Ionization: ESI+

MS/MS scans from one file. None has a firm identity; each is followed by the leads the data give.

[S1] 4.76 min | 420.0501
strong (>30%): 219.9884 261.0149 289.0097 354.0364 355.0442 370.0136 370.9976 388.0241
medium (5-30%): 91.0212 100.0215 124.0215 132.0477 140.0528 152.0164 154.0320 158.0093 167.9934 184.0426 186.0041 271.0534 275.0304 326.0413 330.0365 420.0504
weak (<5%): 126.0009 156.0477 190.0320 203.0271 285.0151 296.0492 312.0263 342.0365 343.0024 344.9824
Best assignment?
Mass differences fit CH4O to 388.0241. Candidate ion formulas, none certain: C17H14N3O8S+ (93% of fragment height); C12H19N3NaO8S2+ (100% of fragment height). If C17H14N3O8S+: fragments: 388.0241 C16H10N3O7S+, 342.0365 C15H8N3O7+, 330.0365 C14H8N3O7+, 326.0413 C15H8N3O6+, 275.0304 C12H7N2O6+, 271.0534 C14H11N2O2S+, 190.0320 C10H8NOS+, 186.0041 C6H4NO6+, 158.0093 C5H4NO5+, 154.0320 C7H8NOS+, 152.0164 C7H6NOS+, 124.0215 C6H6NS+, 100.0215 C4H6NS+, 91.0212 C3H7OS+. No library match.

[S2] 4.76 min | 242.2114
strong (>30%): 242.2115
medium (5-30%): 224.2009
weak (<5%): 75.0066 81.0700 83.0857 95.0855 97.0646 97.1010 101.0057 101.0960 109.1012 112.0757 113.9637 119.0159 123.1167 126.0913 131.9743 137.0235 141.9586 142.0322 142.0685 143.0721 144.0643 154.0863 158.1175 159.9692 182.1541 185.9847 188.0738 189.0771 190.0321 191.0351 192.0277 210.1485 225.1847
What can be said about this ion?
Composition C14H28NO2+; not identified further.

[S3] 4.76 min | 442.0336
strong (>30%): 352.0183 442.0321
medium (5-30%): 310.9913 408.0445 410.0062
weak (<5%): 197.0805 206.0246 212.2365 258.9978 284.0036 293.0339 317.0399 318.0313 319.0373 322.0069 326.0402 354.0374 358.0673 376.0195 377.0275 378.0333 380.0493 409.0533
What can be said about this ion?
Mass differences fit CH4O to 410.0062, H2S to 408.0445. No confident formula. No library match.

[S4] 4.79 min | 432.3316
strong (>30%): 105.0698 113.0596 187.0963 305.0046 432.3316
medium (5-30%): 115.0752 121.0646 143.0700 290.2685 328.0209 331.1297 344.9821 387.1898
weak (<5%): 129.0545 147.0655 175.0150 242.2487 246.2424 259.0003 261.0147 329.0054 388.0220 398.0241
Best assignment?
Small ions: 143.0700 C7H11O3+, 121.0646 C8H9O+, 115.0752 C6H11O2+, 113.0596 C6H9O2+, 105.0698 C8H9+. No confident formula. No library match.

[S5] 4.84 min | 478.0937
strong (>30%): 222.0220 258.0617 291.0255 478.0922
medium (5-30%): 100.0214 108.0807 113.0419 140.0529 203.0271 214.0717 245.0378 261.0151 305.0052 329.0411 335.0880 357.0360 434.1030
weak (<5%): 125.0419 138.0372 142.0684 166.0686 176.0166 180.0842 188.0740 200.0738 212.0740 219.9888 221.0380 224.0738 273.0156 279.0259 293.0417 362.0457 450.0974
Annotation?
Ion C21H24N3O4S3+, likely [M+H]+ of C21H23N3O4S3; structure open. Confidence 0.88.
Fragment ions: 478.0922 = precursor | 434.1030 = C20H24N3O2S3+ (loss of CO2) | 362.0457 = C16H16N3OS3+ | 357.0360 = C17H13N2O3S2+ | 335.0880 = C16H19N2O2S2+ | 329.0411 = C16H13N2O2S2+ | 305.0052 = C13H9N2O3S2+ | 291.0255 = C13H11N2O2S2+ | 261.0151 = C12H9N2OS2+ | 258.0617 = C11H16NO2S2+ | 224.0738 = C11H14NO2S+ | 222.0220 = C10H8NO3S+ | 214.0717 = C10H16NS2+ | 212.0740 = C10H14NO2S+ | 203.0271 = C10H7N2OS+ | 200.0738 = C9H14NO2S+ | 180.0842 = C10H14NS+ | 140.0529 = C7H10NS+ | 113.0419 = C6H9S+ | 108.0807 = C7H10N+ | 100.0214 = C4H6NS+

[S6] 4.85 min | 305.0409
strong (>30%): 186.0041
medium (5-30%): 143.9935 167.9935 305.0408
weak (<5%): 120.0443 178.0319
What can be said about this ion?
Ion formula probably C14H13N2O2S2+. Confidence 0.53.
Possible structures for C14H12N2O2S2 [M+H]+ (probability): S-(phenylcarbamoylsulfanyl) N-phenylcarbamothioate, O=C(Nc1ccccc1)SSC(=O)Nc1ccccc1: 0.04 | N=C(SSC(=N)c1ccccc1O)c1ccccc1O: 0.03 | O=C(Nc1ccccc1)OC1CSC(c2cccs2)=N1 (in silico): 0.03 | not listed: 0.90
Fragment ions: 305.0408 = precursor | 186.0041 = C7H8NOS2+ | 167.9935 = C7H6NS2+ | 143.9935 = C5H6NS2+

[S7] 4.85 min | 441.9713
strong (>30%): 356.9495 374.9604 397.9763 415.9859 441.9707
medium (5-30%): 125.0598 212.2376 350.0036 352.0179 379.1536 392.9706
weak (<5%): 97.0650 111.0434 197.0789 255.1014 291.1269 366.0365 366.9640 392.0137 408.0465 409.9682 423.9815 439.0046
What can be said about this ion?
Small ions: 125.0598 C7H9O2+, 97.0650 C6H9O+. No confident formula. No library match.

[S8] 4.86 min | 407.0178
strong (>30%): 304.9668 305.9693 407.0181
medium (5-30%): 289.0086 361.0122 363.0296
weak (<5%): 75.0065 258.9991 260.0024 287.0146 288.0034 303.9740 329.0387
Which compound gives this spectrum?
Mass differences fit CH2O2 to 361.0122. Candidate ion formulas, none certain: C16H16BrN4O2S+ (87% of fragment height). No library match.

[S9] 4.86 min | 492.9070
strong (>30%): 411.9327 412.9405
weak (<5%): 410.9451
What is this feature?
Reads as inorganic or metal-containing ion. Confidence 0.65.

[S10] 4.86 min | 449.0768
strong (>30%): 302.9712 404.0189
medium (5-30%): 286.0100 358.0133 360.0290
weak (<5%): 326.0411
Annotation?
Mass differences fit C2H7N to 404.0189, C3H9NO2 to 358.0133. Candidate ion formulas, none certain: C18H17N4O8S+ (100% of fragment height). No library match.

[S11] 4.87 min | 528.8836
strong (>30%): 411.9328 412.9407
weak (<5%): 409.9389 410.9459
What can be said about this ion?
Reads as inorganic or metal-containing ion. Confidence 0.65.

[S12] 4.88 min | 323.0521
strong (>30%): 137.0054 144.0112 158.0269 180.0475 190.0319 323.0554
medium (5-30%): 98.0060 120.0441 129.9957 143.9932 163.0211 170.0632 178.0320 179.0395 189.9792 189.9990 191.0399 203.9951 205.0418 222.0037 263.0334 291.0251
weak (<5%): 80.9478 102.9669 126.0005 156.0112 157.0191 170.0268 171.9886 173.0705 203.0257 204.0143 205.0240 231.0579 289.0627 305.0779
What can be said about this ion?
Candidate ion formulas, none certain: C14H15N2O3S2+ (83% of fragment height). The first would be C14H14N2O3S2 as [M+H]+. If C14H15N2O3S2+: main product ions: 291.0251 C13H11N2O2S2+, 222.0037 C10H8NOS2+, 204.0143 C7H10NO2S2+, 190.0319 C10H8NOS+, 189.9990 C6H8NO2S2+, 180.0475 C9H10NOS+, 178.0320 C9H8NOS+, 170.0632 C8H12NOS+, 163.0211 C9H7OS+, 158.0269 C6H8NO2S+, 144.0112 C5H6NO2S+, 143.9932 C5H6NS2+, 137.0054 C7H5OS+, 129.9957 C4H4NO2S+, 120.0441 C7H6NO+, 98.0060 C4H4NS+. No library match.

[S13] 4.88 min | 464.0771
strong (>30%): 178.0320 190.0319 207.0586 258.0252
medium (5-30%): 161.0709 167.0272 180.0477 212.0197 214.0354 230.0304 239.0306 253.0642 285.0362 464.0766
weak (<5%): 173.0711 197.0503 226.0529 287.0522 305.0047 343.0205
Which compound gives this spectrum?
Ion C20H22N3O4S3+, likely [M+H]+ of C20H21N3O4S3; structure open. Confidence 0.82.
Fragment ions: 464.0766 = precursor | 258.0252 = C10H12NO3S2+ | 239.0306 = C10H11N2OS2+ | 230.0304 = C9H12NO2S2+ | 214.0354 = C9H12NOS2+ | 212.0197 = C9H10NOS2+ | 207.0586 = C10H11N2OS+ | 190.0319 = C10H8NOS+ | 180.0477 = C9H10NOS+ | 178.0320 = C9H8NOS+ | 167.0272 = C7H7N2OS+ | 161.0709 = C9H9N2O+

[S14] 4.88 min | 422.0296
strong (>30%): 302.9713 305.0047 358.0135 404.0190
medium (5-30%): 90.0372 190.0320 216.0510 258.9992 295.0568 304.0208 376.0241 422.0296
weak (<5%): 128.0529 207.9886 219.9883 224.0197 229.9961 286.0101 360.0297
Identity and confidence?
Ion formula probably C17H16N3O4S3+. Confidence 0.69.
Fragment ions: 422.0296 = precursor | 404.0190 = C17H14N3O3S3+ (loss of H2O) | 376.0241 = C16H14N3O2S3+ (loss of CH2O2) | 360.0297 = C16H14N3OS3+ (loss of CH2O3) | 358.0135 = C16H12N3OS3+ (loss of CH2O2 + H2O) | 305.0047 = C13H9N2O3S2+ | 304.0208 = C13H10N3O2S2+ | 302.9713 = C13H7N2OS3+ | 286.0101 = C13H8N3OS2+ | 258.9992 = C12H7N2OS2+ | 190.0320 = C10H8NOS+ | 90.0372 = C3H8NS+

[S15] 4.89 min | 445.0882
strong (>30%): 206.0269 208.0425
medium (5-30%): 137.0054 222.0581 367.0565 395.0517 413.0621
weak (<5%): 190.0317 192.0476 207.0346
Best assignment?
Ion formula probably C21H21N2O5S2+. Confidence 0.84.
Fragment ions: 413.0621 = C20H17N2O4S2+ (loss of CH4O) | 395.0517 = C20H15N2O3S2+ (loss of CH6O2) | 367.0565 = C19H15N2O2S2+ (loss of C2H6O3) | 222.0581 = C11H12NO2S+ | 208.0425 = C10H10NO2S+ | 206.0269 = C10H8NO2S+ | 137.0054 = C7H5OS+

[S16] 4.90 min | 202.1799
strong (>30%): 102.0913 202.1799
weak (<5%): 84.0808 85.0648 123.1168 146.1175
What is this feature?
[M+H]+ of C11H23NO2, probably 4-Hydroxy-1-(2-hydroxyethyl)-2,2,6,6-tetramethylpiperidine, CC1(C)CC(O)CC(C)(C)N1CCO. Confidence 0.77.
Possible structures for C11H23NO2 [M+H]+ (probability): 4-Hydroxy-1-(2-hydroxyethyl)-2,2,6,6-tetramethylpiperidine, CC1(C)CC(O)CC(C)(C)N1CCO: 0.77 | 1-hydroxy-2,2,6-trimethyl-6-propylpiperidin-4-ol, CCCC1(C)CC(O)CC(C)(C)N1O: 0.03 | not listed: 0.20
Fragment ions: 202.1799 = precursor | 146.1175 = C7H16NO2+ (loss of C4H8) | 123.1168 = C9H15+ (loss of C2H9NO2) | 102.0913 = C5H12NO+ | 85.0648 = C5H9O+
